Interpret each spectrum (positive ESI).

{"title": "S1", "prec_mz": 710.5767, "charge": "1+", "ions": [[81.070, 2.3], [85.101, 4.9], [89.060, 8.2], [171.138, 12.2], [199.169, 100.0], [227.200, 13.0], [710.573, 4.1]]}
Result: Best ion formula, uncertain: C38H80NO10+. It comes off at 8.7 min.
Assigned peaks: m/z 85.101 C6H13+ | m/z 171.138 C10H19O2+ | m/z 199.169 C12H23O2+ | m/z 227.200 C14H27O2+ | m/z 710.573 precursor

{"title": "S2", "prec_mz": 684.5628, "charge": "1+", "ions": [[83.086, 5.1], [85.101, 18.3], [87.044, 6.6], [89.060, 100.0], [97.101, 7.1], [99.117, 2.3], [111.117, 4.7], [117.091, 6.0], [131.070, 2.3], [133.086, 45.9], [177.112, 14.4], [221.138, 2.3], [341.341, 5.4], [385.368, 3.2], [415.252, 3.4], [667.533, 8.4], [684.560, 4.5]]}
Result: Tentatively CCCCCCCCCCCCCCCCCCOCCOCCOCCOCCOCCOCCOCCOCCOCCO or a related isomer (C36H74O10, [M+NH4]+). Class: Organooxygen compounds. It comes off at 8.4 min.
Structure candidates for C36H74O10 [M+NH4]+, most likely first: CCCCCCCCCCCCCCCCCCOCCOCCOCCOCCOCCOCCOCCOCCOCCO 0.54 | other 0.46
Assigned peaks: m/z 83.086 C6H11+ | m/z 85.101 C6H13+ | m/z 87.044 C4H7O2+ | m/z 97.101 C7H13+ | m/z 111.117 C8H15+ | m/z 117.091 C6H13O2+ | m/z 341.341 C22H45O2+ | m/z 667.533 C36H75O10+ (NH3 lost) | m/z 684.560 precursor

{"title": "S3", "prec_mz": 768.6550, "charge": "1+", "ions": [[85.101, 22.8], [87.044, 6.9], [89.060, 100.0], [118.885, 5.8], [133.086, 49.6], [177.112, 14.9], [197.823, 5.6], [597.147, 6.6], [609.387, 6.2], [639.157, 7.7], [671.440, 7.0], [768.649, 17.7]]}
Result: Small ions: 89.060 C4H9O2+, 87.044 C4H7O2+, 85.101 C6H13+. Often a marker: 89.060 (polyethylene glycol unit); isomers are possible. It comes off at 9.4 min.

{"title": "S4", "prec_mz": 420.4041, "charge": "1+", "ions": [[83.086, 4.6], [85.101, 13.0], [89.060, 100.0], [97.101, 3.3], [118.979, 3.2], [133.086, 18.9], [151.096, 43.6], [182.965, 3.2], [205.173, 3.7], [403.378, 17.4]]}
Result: Tentatively 2-[2-(2-octadecoxyethoxy)ethoxy]ethanol, CCCCCCCCCCCCCCCCCCOCCOCCOCCO or a related isomer (C24H50O4, [M+NH4]+). Class: Organooxygen compounds. It comes off at 8.5 min.
Structure candidates for C24H50O4 [M+NH4]+, most likely first: 2-[2-(2-octadecoxyethoxy)ethoxy]ethanol, CCCCCCCCCCCCCCCCCCOCCOCCOCCO 0.65 | CC(C)CCCCCCCCCCCCCCCOCCOCCOCCO (in silico) 0.03 | other 0.32
Assigned peaks: m/z 83.086 C6H11+ | m/z 85.101 C6H13+ | m/z 151.096 C6H15O4+ | m/z 403.378 C24H51O4+ (NH3 lost)

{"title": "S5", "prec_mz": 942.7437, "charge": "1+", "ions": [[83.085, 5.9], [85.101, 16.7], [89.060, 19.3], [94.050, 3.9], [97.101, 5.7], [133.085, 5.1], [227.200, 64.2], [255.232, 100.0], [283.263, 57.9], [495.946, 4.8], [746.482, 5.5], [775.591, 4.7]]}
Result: Small ions: 97.101 C7H13+, 89.060 C4H9O2+, 85.101 C6H13+, 83.085 C6H11+. Often a marker: 89.060 (polyethylene glycol unit); isomers are possible. It comes off at 9.3 min.

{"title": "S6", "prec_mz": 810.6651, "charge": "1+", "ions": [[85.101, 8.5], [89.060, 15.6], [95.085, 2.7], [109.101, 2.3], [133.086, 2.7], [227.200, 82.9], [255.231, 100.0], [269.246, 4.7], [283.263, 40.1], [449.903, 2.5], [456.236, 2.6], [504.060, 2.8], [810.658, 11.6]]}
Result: Ion C44H92NO11+, likely [M+NH4]+ of C44H88O11; structure open. It comes off at 9.4 min.
Structure candidates for C44H88O11 [M+NH4]+, most likely first: CCCCCCCCCCCCCC(=O)OCCOCCOCCOCCOCCOCCOCCOCCOCCOCCCCCCCCCCCC (in silico) 0.14 | CCCCCCCCCCCCCCOCCOCCOCCOCCOCCOCCOCCOCCOCCOC(=O)CCCCCCCCCCC (in silico) 0.06 | other 0.80
Assigned peaks: m/z 85.101 C6H13+ | m/z 227.200 C14H27O2+ | m/z 255.231 C16H31O2+ | m/z 283.263 C18H35O2+ | m/z 810.658 precursor

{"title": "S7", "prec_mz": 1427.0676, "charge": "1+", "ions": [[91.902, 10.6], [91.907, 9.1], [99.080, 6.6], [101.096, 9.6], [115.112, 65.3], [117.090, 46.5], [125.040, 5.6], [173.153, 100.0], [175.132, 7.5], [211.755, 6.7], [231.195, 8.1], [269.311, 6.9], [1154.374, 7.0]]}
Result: Small ions: 173.153 C10H21O2+, 117.090 C6H13O2+, 115.112 C7H15O+, 101.096 C6H13O+, 99.080 C6H11O+. It comes off at 9.4 min.

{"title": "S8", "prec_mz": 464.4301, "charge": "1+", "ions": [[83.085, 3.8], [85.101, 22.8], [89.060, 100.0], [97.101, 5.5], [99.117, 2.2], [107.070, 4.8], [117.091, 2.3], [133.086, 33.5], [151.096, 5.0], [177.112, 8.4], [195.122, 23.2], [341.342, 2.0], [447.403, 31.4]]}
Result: Tentatively 2-[2-[2-(2-octadecoxyethoxy)ethoxy]ethoxy]ethanol, CCCCCCCCCCCCCCCCCCOCCOCCOCCOCCO or a related isomer (C26H54O5, [M+NH4]+). It comes off at 8.5 min.
Structure candidates for C26H54O5 [M+NH4]+, most likely first: 2-[2-[2-(2-octadecoxyethoxy)ethoxy]ethoxy]ethanol, CCCCCCCCCCCCCCCCCCOCCOCCOCCOCCO 0.69 | other 0.31
Assigned peaks: m/z 85.101 C6H13+ | m/z 97.101 C7H13+ | m/z 107.070 C4H11O3+ | m/z 151.096 C6H15O4+ | m/z 195.122 C8H19O5+ | m/z 447.403 C26H55O5+ (NH3 lost)

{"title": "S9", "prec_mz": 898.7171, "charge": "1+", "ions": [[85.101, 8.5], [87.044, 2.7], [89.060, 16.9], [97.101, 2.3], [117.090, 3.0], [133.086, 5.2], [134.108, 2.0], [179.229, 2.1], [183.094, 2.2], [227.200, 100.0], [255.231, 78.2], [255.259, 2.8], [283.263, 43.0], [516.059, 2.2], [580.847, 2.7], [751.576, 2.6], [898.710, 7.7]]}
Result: Small ions: 89.060 C4H9O2+, 85.101 C6H13+. Often a marker: 89.060 (polyethylene glycol unit); isomers are possible. It comes off at 9.3 min.

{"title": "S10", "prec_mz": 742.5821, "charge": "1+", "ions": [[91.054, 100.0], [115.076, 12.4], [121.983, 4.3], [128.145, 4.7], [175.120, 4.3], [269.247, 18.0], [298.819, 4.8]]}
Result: Ranked ion formulas (unconfirmed): C42H80NO9+ 0.72. If right, neutral C42H79NO9, [M+H]+. Assuming C42H80NO9+: fragments: 269.247 C17H33O2+, 115.076 C6H11O2+, 91.054 C7H7+. It comes off at 9.3 min.

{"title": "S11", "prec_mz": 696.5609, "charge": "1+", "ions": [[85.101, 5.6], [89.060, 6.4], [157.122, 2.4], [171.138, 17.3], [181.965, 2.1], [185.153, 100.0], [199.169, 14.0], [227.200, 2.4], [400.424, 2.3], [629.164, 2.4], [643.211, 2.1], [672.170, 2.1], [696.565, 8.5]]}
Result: Ranked ion formulas (unconfirmed): C37H78NO10+ 0.84. If right, neutral C37H74O10, [M+NH4]+. Assuming C37H78NO10+: fragment formulas: 199.169 C12H23O2+, 185.153 C11H21O2+, 171.138 C10H19O2+, 85.101 C6H13+. It comes off at 8.6 min.

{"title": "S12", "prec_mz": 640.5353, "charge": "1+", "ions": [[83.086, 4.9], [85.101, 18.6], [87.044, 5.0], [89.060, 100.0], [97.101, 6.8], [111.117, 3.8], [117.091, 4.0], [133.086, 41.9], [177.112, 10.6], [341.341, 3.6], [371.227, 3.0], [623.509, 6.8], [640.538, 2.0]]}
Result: Tentatively CCCCCCCCCCCCCCCCCCOCCOCCOCCOCCOCCOCCOCCOCCO or a related isomer (C34H70O9, [M+NH4]+). Class: Organooxygen compounds. It comes off at 8.4 min.
Structure candidates for C34H70O9 [M+NH4]+, most likely first: CCCCCCCCCCCCCCCCCCOCCOCCOCCOCCOCCOCCOCCOCCO 0.63 | other 0.37
Assigned peaks: m/z 83.086 C6H11+ | m/z 85.101 C6H13+ | m/z 87.044 C4H7O2+ | m/z 97.101 C7H13+ | m/z 623.509 C34H71O9+ (NH3 lost) | m/z 640.538 precursor

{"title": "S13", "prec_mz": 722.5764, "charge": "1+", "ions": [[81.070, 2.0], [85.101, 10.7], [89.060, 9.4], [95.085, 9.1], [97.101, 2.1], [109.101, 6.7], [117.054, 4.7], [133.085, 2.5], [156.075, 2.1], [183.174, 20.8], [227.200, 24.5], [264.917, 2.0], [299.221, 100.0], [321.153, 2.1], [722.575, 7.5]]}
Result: Ranked ion formulas (unconfirmed): C39H80NO10+ 0.81. Assuming C39H80NO10+: assigned ions: 299.221 C17H31O4+, 227.200 C14H27O2+, 183.174 C12H23O+, 117.054 C5H9O3+, 109.101 C8H13+, 95.085 C7H11+, 85.101 C6H13+. It comes off at 9.1 min.

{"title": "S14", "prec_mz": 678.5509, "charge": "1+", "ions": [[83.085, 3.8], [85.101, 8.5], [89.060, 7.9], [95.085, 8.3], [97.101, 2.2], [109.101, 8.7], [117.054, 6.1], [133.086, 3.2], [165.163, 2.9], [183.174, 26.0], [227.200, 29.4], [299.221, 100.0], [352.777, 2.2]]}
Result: Ranked ion formulas (unconfirmed): C37H76NO9+ 0.85. If right, neutral C37H72O9, [M+NH4]+. Assuming C37H76NO9+: peaks explained: 299.221 C17H31O4+, 227.200 C14H27O2+, 183.174 C12H23O+, 117.054 C5H9O3+, 109.101 C8H13+, 95.085 C7H11+, 85.101 C6H13+. It comes off at 9.2 min.

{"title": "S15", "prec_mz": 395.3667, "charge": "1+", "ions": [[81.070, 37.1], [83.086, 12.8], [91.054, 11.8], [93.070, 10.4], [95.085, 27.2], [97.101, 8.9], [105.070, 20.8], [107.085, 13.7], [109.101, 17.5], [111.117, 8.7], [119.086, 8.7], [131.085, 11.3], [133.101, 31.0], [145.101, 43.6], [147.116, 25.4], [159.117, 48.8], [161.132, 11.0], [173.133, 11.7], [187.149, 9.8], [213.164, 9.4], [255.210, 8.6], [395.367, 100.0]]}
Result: Best ion formula, uncertain: C29H47+. It comes off at 8.3 min.
Structure candidates, most likely first: Ikshusterol, CCC(CCC(C)C1CCC2C3C(O)C=C4CC(O)CCC4(C)C3CCC12C)C(C)C as [M+H-2H2O]+ 0.19 | Stigmast-4-ene-3,6-diol, CCC(CCC(C)C1CCC2C3CC(O)C4=CC(O)CCC4(C)C3CCC12C)C(C)C as [M+H-2H2O]+ 0.04 | CCC(CCC(C)C1CCC2C3C=CC4=CC=CCC4(C)C3CCC12C)C(C)C as [M+H]+ 0.04 | other 0.73
Assigned peaks: m/z 81.070 C6H9+ | m/z 83.086 C6H11+ | m/z 91.054 C7H7+ | m/z 93.070 C7H9+ | m/z 95.085 C7H11+ | m/z 97.101 C7H13+ | m/z 105.070 C8H9+ | m/z 107.085 C8H11+ | m/z 109.101 C8H13+ | m/z 111.117 C8H15+ | m/z 119.086 C9H11+ | m/z 131.085 C10H11+ | m/z 145.101 C11H13+ | m/z 147.116 C11H15+ | m/z 159.117 C12H15+ | m/z 161.132 C12H17+ | m/z 173.133 C13H17+ | m/z 187.149 C14H19+ | m/z 213.164 C16H21+ (C13H26 lost) | m/z 255.210 C19H27+ (C10H20 lost) | m/z 395.367 precursor

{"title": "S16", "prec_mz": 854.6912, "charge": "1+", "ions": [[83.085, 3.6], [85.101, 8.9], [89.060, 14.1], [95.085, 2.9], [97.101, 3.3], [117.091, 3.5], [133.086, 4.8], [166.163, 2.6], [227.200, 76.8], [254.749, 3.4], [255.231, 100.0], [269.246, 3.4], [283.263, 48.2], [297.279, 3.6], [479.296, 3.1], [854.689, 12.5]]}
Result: Ion C46H96NO12+, likely [M+NH4]+ of C46H92O12; structure open. Class: Fatty Acyls. It comes off at 9.4 min.
Structure candidates for C46H92O12 [M+NH4]+, most likely first: CCCCCCCCCCCCCC(=O)OCCOCCOCCOCCOCCOCCOCCOCCOCCOCCOCCCCCCCCCCCC (in silico) 0.15 | CCCCCCCCCCCCCCOCCOCCOCCOCCOCCOCCOCCOCCOCCOCCOC(=O)CCCCCCCCCCC (in silico) 0.06 | other 0.79
Assigned peaks: m/z 85.101 C6H13+ | m/z 227.200 C14H27O2+ | m/z 255.231 C16H31O2+ | m/z 283.263 C18H35O2+ | m/z 854.689 precursor

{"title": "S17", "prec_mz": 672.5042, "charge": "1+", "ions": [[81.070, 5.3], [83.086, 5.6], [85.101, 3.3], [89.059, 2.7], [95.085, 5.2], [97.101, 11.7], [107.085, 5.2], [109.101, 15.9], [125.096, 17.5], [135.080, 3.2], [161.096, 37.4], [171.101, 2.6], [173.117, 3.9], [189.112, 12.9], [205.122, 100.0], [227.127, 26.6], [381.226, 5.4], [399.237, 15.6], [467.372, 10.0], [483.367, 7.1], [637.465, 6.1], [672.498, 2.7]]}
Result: Best ion formula, uncertain: C37H70NO9+. It comes off at 8.4 min.
Assigned peaks: m/z 81.070 C6H9+ | m/z 83.086 C6H11+ | m/z 95.085 C7H11+ | m/z 97.101 C7H13+ | m/z 107.085 C8H11+ | m/z 109.101 C8H13+ | m/z 125.096 C8H13O+ | m/z 161.096 C11H13O+ | m/z 189.112 C9H17O4+ | m/z 205.122 C13H17O2+ | m/z 227.127 C12H19O4+ | m/z 399.237 C21H35O7+ | m/z 467.372 C28H51O5+ | m/z 483.367 C28H51O6+ (C9H19NO3 lost) | m/z 637.465 C37H65O8+ (H2O + NH3 lost) | m/z 672.498 precursor

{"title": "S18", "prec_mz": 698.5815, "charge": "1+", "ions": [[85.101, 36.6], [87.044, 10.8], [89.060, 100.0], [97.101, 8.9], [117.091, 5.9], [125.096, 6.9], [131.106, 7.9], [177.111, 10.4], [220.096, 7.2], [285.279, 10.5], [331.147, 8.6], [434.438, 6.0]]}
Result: Small ions: 131.106 C7H15O2+, 125.096 C8H13O+, 117.091 C6H13O2+, 97.101 C7H13+, 89.060 C4H9O2+, 87.044 C4H7O2+, 85.101 C6H13+. Often a marker: 89.060 (polyethylene glycol unit); isomers are possible. Ranked ion formulas (unconfirmed): C43H76N3O4+ 0.16. It comes off at 8.3 min.

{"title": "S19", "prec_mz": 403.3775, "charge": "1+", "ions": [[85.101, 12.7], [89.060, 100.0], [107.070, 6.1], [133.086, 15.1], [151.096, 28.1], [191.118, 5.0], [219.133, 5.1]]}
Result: Tentatively 2-[2-(2-octadecoxyethoxy)ethoxy]ethanol, CCCCCCCCCCCCCCCCCCOCCOCCOCCO or a related isomer (C24H50O4, [M+H]+). Class: Organooxygen compounds. It comes off at 8.5 min.
Structure candidates for C24H50O4 [M+H]+, most likely first: 2-[2-(2-octadecoxyethoxy)ethoxy]ethanol, CCCCCCCCCCCCCCCCCCOCCOCCOCCO 0.59 | CC(C)CCCCCCCCCCCCCCCOCCOCCOCCO (in silico) 0.04 | other 0.37
Assigned peaks: m/z 85.101 C6H13+ | m/z 107.070 C4H11O3+ | m/z 151.096 C6H15O4+

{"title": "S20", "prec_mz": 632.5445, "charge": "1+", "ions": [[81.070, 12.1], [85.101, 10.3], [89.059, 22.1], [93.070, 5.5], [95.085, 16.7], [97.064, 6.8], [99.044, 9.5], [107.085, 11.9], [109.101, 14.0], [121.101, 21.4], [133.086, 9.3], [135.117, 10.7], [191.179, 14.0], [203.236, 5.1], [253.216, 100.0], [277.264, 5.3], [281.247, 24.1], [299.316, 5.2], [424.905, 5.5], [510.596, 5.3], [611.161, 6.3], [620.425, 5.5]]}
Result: Ranked ion formulas (unconfirmed): C36H74NO7+ 0.86. If right, neutral C36H70O7, [M+NH4]+. Assuming C36H74NO7+: fragments: 281.247 C18H33O2+, 253.216 C16H29O2+, 191.179 C14H23+, 135.117 C10H15+, 121.101 C9H13+, 109.101 C8H13+, 107.085 C8H11+, 99.044 C5H7O2+, 97.064 C6H9O+, 95.085 C7H11+, 93.070 C7H9+, 85.101 C6H13+, 81.070 C6H9+. It comes off at 9.3 min.

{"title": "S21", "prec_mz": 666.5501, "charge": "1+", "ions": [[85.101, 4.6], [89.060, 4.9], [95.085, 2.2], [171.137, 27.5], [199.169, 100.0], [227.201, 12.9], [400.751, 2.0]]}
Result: Ranked ion formulas (unconfirmed): C36H76NO9+ 0.89. Assuming C36H76NO9+: main product ions: 227.201 C14H27O2+, 199.169 C12H23O2+, 171.137 C10H19O2+, 85.101 C6H13+. It comes off at 8.8 min.

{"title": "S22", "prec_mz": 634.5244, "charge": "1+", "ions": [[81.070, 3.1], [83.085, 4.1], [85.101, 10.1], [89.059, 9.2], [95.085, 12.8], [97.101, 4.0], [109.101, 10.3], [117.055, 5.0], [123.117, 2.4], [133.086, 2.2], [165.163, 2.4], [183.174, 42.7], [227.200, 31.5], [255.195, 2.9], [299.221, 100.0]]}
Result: Ranked ion formulas (unconfirmed): C35H72NO8+ 0.84. If right, neutral C35H68O8, [M+NH4]+. Assuming C35H72NO8+: fragments: 299.221 C17H31O4+, 227.200 C14H27O2+, 183.174 C12H23O+, 117.055 C5H9O3+, 109.101 C8H13+, 97.101 C7H13+, 95.085 C7H11+, 85.101 C6H13+, 83.085 C6H11+. It comes off at 9.2 min.

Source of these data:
Species named by the depositors: Homo sapiens
Instrument: Q Exactive
Study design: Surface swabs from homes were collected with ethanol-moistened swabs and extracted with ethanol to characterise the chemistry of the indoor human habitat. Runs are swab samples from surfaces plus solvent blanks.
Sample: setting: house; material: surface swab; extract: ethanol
Title: Homechem LCMS data
Repository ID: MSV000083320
